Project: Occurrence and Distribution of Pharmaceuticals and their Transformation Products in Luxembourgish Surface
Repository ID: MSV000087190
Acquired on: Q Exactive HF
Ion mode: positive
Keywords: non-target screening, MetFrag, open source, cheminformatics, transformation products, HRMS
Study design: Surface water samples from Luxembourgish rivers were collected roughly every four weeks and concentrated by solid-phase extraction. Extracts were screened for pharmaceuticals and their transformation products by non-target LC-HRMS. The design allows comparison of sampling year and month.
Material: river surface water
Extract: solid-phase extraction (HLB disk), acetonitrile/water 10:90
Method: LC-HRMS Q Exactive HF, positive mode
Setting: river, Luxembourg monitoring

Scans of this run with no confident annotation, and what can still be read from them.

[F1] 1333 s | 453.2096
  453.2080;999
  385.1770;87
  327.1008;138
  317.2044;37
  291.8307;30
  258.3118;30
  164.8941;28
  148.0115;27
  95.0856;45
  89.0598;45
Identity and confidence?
Low-mass fragments fit 95.0856 C7H11+, 89.0598 C4H9O2+. Commonly read as 89.0598 (polyethylene glycol unit), though other structures fit.

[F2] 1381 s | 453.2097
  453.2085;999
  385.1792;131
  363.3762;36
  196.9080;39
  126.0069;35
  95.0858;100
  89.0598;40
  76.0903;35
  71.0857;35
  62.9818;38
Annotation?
Low-mass fragments fit 95.0858 C7H11+, 89.0598 C4H9O2+, 71.0857 C5H11+. Commonly read as 89.0598 (polyethylene glycol unit), though other structures fit.

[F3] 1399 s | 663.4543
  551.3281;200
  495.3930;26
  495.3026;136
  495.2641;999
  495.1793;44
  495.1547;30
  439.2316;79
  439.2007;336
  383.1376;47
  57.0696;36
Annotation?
Tentative composition C42H64O4P+. The call may need more than this one scan.

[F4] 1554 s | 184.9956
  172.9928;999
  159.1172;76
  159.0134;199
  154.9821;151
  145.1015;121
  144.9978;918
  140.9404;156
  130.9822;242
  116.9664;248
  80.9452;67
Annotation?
Unknown.

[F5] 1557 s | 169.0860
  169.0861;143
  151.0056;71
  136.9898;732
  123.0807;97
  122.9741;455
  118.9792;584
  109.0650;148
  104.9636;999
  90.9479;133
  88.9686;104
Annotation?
Tentative composition C9H13O3+. The call may need more than this one scan. Much of the strong signal is not assigned to this ion.

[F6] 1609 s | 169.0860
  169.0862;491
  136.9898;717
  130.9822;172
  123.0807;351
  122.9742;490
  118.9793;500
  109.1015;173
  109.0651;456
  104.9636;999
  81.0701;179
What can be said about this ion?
C9H13O3+; most likely C9H12O3 as [M+H]+. No structure assigned. Much of the strong signal is not assigned to this ion.

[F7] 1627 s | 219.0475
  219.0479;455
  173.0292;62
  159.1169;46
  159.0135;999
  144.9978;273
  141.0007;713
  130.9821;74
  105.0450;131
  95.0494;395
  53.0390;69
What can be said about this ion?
The ion is C12H11O2S+.
